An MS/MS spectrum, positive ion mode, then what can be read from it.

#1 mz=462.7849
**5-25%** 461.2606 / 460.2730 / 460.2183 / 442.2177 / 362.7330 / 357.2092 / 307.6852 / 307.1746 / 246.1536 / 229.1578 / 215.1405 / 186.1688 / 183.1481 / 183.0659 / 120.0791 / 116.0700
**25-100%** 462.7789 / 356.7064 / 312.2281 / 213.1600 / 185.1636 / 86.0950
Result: Fragments with one fitting formula: 116.0700 C5H10NO2+. Formula: undetermined. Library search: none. Retention time: 152 s.

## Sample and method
Organism: Mus musculus
MS platform: maXis
Preparation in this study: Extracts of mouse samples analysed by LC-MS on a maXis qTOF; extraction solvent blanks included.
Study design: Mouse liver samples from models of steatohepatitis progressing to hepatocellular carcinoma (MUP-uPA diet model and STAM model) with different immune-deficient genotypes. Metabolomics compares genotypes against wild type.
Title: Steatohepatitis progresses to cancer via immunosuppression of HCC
Tags: HCC, NAFLD, NASH
